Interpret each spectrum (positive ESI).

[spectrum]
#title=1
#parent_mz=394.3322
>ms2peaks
132.102; 100 C6H14NO2+
394.333; 38 precursor
348.326; 30 C23H42NO+ loss of CH2O2
259.242; 18 C19H31+
360.288; 17 C23H38NO2+ loss of CH6O
133.104; 10
376.322; 9 C24H42NO2+ loss of H2O
245.224; 8
349.329; 8
361.291; 7
263.237; 7 C18H31O+
177.162; 6
147.118; 6
163.151; 6
Annotation: Tentatively the lipid FA 18:2 amide of leucine (C24H43NO3, [M+H]+). Retention time: 9.4 min.

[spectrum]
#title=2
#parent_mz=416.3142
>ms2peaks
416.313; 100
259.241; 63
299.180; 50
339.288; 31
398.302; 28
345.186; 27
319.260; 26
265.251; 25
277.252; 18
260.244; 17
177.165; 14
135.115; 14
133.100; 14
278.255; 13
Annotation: Losses from the precursor: H2O to 398.302. By mass alone: 133.100 C10H13+. Retention time: 9.4 min.

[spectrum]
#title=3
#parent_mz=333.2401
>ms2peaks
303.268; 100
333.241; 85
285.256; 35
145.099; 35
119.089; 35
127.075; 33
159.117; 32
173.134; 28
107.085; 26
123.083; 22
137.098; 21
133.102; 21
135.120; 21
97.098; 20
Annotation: The ion is C19H34NaO3+. This ion alone may not settle the call. Retention time: 9.4 min.

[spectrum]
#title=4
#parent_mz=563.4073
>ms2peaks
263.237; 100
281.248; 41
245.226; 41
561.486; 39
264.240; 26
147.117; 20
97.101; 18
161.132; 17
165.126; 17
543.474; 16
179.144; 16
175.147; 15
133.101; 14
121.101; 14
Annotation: By mass alone: 161.132 C12H17+, 147.117 C11H15+, 133.101 C10H13+, 121.101 C9H13+, 97.101 C7H13+. Retention time: 9.5 min.

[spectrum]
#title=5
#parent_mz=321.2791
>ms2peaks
303.269; 100 C21H35O+ loss of H2O
285.258; 35 C21H33+ loss of 2 H2O
321.279; 28 precursor
304.272; 20
121.102; 19 C9H13+
145.101; 19 C11H13+
109.101; 17 C8H13+
133.101; 14 C10H13+
131.085; 13 C10H11+
149.132; 13 C11H17+
173.134; 12
161.133; 12 C12H17+
135.117; 12 C10H15+
147.117; 12 C11H15+
Annotation: Tentatively the lipid FA 21:3 (C21H36O2, [M+H]+). Retention time: 9.5 min.

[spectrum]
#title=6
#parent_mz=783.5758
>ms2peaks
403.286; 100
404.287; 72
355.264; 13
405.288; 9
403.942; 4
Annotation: Tentative composition C48H79O8+. A better scan would help confirm this. Retention time: 9.5 min.

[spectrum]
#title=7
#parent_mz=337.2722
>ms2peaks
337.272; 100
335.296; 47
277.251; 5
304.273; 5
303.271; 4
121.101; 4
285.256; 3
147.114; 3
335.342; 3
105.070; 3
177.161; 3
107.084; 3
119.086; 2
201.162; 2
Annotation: Tentative composition C21H37O3+. A better scan would help confirm this. Retention time: 9.5 min.

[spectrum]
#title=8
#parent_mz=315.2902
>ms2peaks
265.253; 100 C18H33O+ loss of CH6O2
247.243; 69 C18H31+ loss of CH8O3
297.279; 47 C19H37O2+ loss of H2O
266.256; 19
248.245; 18
149.133; 17 C11H17+
163.147; 11 C12H19+
298.284; 11
135.117; 11 C10H15+
121.102; 11 C9H13+
177.163; 8
107.085; 7 C8H11+
109.101; 7 C8H13+
195.173; 6
Annotation: Tentatively methyl 11-hydroxyoctadecanoate, CCCCCCCC(O)CCCCCCCCCC(=O)OC or a related isomer (C19H38O3, [M+H]+). Retention time: 9.6 min.
Possible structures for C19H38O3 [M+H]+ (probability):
methyl 10-hydroxyoctadecanoate, CCCCCCCCC(O)CCCCCCCCC(=O)OC: 0.15
methyl 11-hydroxyoctadecanoate, CCCCCCCC(O)CCCCCCCCCC(=O)OC: 0.11
Methyl 12-hydroxyoctadecanoate, CCCCCCC(O)CCCCCCCCCCC(=O)OC: 0.09
methyl 13-hydroxyoctadecanoate, CCCCCC(O)CCCCCCCCCCCC(=O)OC: 0.09
methyl (9R)-9-hydroxyoctadecanoate, CCCCCCCCCC(O)CCCCCCCC(=O)OC: 0.09
none of these: 0.47

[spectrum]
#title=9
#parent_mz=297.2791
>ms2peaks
247.243; 100 C18H31+ loss of CH6O2
265.252; 95 C18H33O+ loss of CH4O
121.101; 36 C9H13+
135.116; 33 C10H15+
295.261; 29
297.278; 28 precursor
163.148; 28 C12H19+
149.132; 27 C11H17+
177.163; 21
248.245; 17
191.177; 13
107.085; 12 C8H11+
137.132; 12 C10H17+
153.130; 11
Annotation: Likely formula C19H36O2 ([M+H]+, ion C19H37O2+). Retention time: 9.6 min.

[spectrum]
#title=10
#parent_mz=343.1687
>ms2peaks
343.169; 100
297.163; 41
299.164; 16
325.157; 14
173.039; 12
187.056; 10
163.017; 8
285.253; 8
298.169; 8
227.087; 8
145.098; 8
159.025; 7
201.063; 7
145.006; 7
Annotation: Losses from the precursor: H2O to 325.157, CH2O2 to 297.163. Retention time: 9.6 min.

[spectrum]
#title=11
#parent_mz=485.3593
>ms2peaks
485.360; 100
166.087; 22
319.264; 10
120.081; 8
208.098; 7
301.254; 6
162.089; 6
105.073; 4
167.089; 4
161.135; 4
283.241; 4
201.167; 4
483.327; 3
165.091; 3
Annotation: By mass alone: 166.087 C9H12NO2+, 120.081 C8H10N+. Commonly read as 120.081 (phenylalanine immonium), though other structures fit. Retention time: 9.7 min.

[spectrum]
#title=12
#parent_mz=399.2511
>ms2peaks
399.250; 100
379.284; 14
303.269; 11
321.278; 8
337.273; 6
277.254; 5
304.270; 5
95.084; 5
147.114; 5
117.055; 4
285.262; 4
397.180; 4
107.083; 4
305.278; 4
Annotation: Tentative composition C23H36NaO4+. This ion alone may not settle the call. Retention time: 9.7 min.

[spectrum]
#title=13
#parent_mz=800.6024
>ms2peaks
357.278; 100 C24H37O2+
355.264; 72 C24H35O2+
445.292; 60
800.603; 48 precursor
729.546; 44 C48H73O5+ loss of H9NO3
358.281; 32
356.267; 25
765.564; 21 C48H77O7+ loss of H2O + NH3
161.131; 21
373.272; 20 C24H37O3+
747.557; 19 C48H75O6+ loss of 2 H2O + NH3
711.539; 17 C44H73NO6+•
730.547; 17
446.294; 16
Annotation: Tentatively CC(CCC(=O)O)C1CCC2C3C(O)CC4CC(OC(=O)CCC(C)C5CCC6C7C(O)CC8CC(O)CCC8(C)C7CC(O)C56C)CCC4(C)C3CCC12C or a related isomer (C48H78O8, [M+NH4]+). A better scan would help confirm this. Retention time: 9.7 min.
Possible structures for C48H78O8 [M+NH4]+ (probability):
CC(CCC(=O)O)C1CCC2C3C(O)CC4CC(OC(=O)CCC(C)C5CCC6C7C(O)CC8CC(O)CCC8(C)C7CC(O)C56C)CCC4(C)C3CCC12C: 0.16
CC(CCC(=O)OC1CCC2(C)C(C1)CC(O)C1C2CC(O)C2(C)C(C(C)CCC(=O)O)CCC12)C1CCC2C3C(O)CC4CC(O)CCC4(C)C3CCC12C: 0.11
CC(CCC(=O)OC1CCC2(C)C(C1)CC(O)C1C2CC(O)C2(C)C(C(C)CCC(=O)O)CCC12)C1CCC2C3CCC4CC(O)CCC4(C)C3CC(O)C12C: 0.11
CC(CCC(=O)O)C1CCC2C3CC(OOC4CC5C6CCC(C(C)CCC(=O)O)C6(C)CCC5C5(C)CCC(O)CC45)C4CC(O)CCC4(C)C3CCC12C: 0.03
none of these: 0.59

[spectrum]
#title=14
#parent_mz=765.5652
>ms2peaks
381.298; 100 C23H41O4+
407.312; 29
382.302; 26
403.282; 25 C25H39O4+
404.287; 16
357.279; 13 C24H37O2+
355.264; 10 C24H35O2+
408.316; 8
405.300; 6 C25H41O4+
729.543; 6 C48H73O5+ loss of 2 H2O
383.306; 4
373.273; 4 C24H37O3+
730.543; 4
Annotation: Tentative composition C48H77O7+. A better scan would help confirm this. Retention time: 9.8 min.
Possible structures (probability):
CC(CCC(=O)O)C1CCC2C3C(O)CC4CC(OC(=O)CCC(C)C5CCC6C7C(O)CC8CC(O)CCC8(C)C7CC(O)C56C)CCC4(C)C3CCC12C as [M+H-H2O]+: 0.17
CC(CCC(=O)O)C1CCC2C3C(O)CC4CC(O)(C56CC(O)CCC5(C)C5CCC7(C)C(C(C)CCC(=O)O)CCC7C5C(O)C6)CCC4(C)C3CCC12C as [M+H-H2O]+: 0.03
CC(CCC(=O)OC1CCC2(C)C(C1)CC(O)C1C2CC(O)C2(C)C(C(C)CCC(=O)O)CCC12)C1CCC2C3C(O)CC4CC(O)CCC4(C)C3CCC12C as [M+H-H2O]+: 0.03
CC(CCC(=O)OC1CCC2(C)C(C1)CC(O)C1C2CCC2(C)C(C(C)CCC(=O)O)CCC12)C1CCC2C3C(O)CC4CC(=O)CCC4(C)C3CCC12C as [M+H]+ (in silico): 0.03
none of these: 0.74

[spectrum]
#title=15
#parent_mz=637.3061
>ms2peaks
637.306; 100 precursor
337.025; 38
393.086; 29 C15H23O8P2+
581.242; 29 C29H43O8P2+ loss of C4H8
147.116; 19 C11H15+
239.047; 12 C11H12O4P+
582.244; 12
525.180; 11 C25H35O8P2+
469.119; 9 C21H27O8P2+
394.092; 8
338.028; 6
526.181; 5
227.048; 4 C10H12O4P+
161.133; 4 C12H17+
Annotation: Tentative composition C33H51O8P2+. Retention time: 9.8 min.
Possible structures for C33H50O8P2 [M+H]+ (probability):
CC(C)(C)c1ccc(OP2(=O)OCC3(CO2)COP(=O)(Oc2ccc(C(C)(C)C)cc2C(C)(C)C)OC3)c(C(C)(C)C)c1: 0.47
none of these: 0.53

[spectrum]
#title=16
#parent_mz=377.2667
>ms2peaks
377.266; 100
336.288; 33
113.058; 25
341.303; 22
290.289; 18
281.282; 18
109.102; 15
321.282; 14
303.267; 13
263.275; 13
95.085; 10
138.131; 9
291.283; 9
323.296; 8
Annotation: Tentative composition C23H37O4+. A better scan would help confirm this. Retention time: 9.9 min.

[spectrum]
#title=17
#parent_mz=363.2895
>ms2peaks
303.268; 100 C21H35O+ loss of C2H4O2
304.269; 30
207.178; 19
95.049; 13 C6H7O+
221.191; 12 C15H25O+
338.302; 11
94.062; 10
285.258; 10 C21H33+ loss of C2H6O3
175.150; 9
145.099; 9
105.070; 8 C8H9+
305.275; 8
135.114; 8
247.244; 7
Annotation: Tentative composition C23H39O3+. Retention time: 9.9 min.

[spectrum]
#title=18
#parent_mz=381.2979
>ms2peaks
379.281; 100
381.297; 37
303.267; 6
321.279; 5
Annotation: Tentative composition C21H42NaO4+. A better scan would help confirm this. Retention time: 10.0 min.

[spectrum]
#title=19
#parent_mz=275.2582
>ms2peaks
257.247; 100 C16H33O2+ loss of H2O
258.249; 22
149.135; 13
237.226; 10
275.258; 9 precursor
103.074; 8
95.085; 8 C7H11+
121.101; 5 C9H13+
Annotation: Likely formula C16H34O3 ([M+H]+, ion C16H35O3+). Retention time: 10.0 min.

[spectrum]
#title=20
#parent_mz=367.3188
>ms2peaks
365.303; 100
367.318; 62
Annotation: Tentative composition C21H44NaO3+. Retention time: 10.0 min.

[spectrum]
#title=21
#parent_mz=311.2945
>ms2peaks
311.295; 100 precursor
279.268; 75 C19H35O+ loss of CH4O
280.271; 19
270.281; 17
265.254; 9 C18H33O+ loss of C2H6O
247.245; 8
123.116; 6
299.256; 6
149.132; 5 C11H17+
135.115; 5
95.085; 5 C7H11+
281.257; 4
263.233; 4
137.135; 4
Annotation: Likely formula C20H38O2 ([M+H]+, ion C20H39O2+). Retention time: 10.0 min.

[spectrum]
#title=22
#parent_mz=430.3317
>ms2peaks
120.081; 100 C8H10N+
166.087; 88 C9H12NO2+
430.329; 17 precursor
167.089; 10
121.085; 9
103.054; 7 C8H7+
131.051; 5
384.322; 5
149.060; 4 C9H9O2+
Annotation: Tentatively the lipid FA 18:1 amide of phenylalanine (C27H43NO3, [M+H]+). Retention time: 10.0 min.

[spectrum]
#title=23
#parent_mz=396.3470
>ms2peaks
132.102; 100 C6H14NO2+
396.347; 56 precursor
350.340; 26
265.253; 19 C18H33O+
133.105; 17
303.267; 10 C21H35O+ loss of C3H11NO2
351.342; 8
321.275; 8
121.104; 8
378.333; 8
109.102; 7 C8H13+
319.260; 6
247.242; 6 C18H31+
149.123; 6
Annotation: Tentative composition C24H46NO3+. A better scan would help confirm this. Retention time: 10.0 min.

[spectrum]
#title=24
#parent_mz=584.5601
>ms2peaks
584.560; 100 precursor
566.547; 49
298.311; 47 C19H40NO+
280.299; 27 C19H38N+
567.551; 17
299.312; 11
355.258; 7
316.321; 7 C19H42NO2+
582.486; 7
109.102; 7 C8H13+
296.293; 6
548.542; 6 C36H70NO2+ loss of 2 H2O
284.271; 6
281.310; 5
Annotation: The ion is C36H74NO4+. Likely class: Sphingolipids. A better scan would help confirm this. Retention time: 10.1 min.

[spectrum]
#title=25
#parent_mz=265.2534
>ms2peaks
265.252; 100 precursor
247.241; 30 C18H31+ loss of H2O
135.118; 8 C10H15+
163.150; 8
107.086; 8 C8H11+
151.148; 7 C11H19+
165.165; 6 C12H21+
121.100; 6 C9H13+
149.133; 6 C11H17+
137.132; 6 C10H17+
109.101; 5 C8H13+
123.117; 5 C9H15+
177.163; 4 C13H21+ loss of C5H12O
125.096; 4 C8H13O+
Annotation: The ion is C18H33O+. Retention time: 10.1 min.

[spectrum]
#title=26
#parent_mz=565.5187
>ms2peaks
265.254; 100
283.263; 62 C18H35O2+
247.242; 20 C18H31+
266.257; 19
529.497; 15 C36H65O2+ loss of 2 H2O
135.117; 14 C10H15+
149.132; 13 C11H17+
284.268; 12
121.101; 10 C9H13+
547.508; 10 C36H67O3+ loss of H2O
163.149; 8 C12H19+
153.127; 6 C10H17O+
109.101; 6 C8H13+
167.143; 5 C11H19O+
Annotation: The ion is C36H69O4+. Retention time: 10.1 min.

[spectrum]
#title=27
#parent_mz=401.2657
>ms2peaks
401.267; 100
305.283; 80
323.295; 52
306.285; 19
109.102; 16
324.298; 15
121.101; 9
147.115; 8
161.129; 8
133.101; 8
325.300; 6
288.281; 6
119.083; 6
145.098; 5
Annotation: By mass alone: 133.101 C10H13+, 121.101 C9H13+, 109.102 C8H13+. Retention time: 10.3 min.

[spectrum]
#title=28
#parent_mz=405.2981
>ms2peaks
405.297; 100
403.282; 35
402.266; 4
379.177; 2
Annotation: Tentative composition C23H42NaO4+. This ion alone may not settle the call. Retention time: 10.3 min.

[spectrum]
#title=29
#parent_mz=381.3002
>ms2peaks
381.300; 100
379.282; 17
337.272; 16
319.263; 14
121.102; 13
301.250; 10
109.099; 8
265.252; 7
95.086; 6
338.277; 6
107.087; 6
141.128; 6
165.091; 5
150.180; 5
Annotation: Tentative composition C23H41O4+. Retention time: 10.3 min.

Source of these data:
Source: Homo sapiens
Mass spectrometer: maXis
Study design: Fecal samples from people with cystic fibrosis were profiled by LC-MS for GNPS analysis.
Material: feces
Clinical group: cystic fibrosis
Data set: CF Fecal study
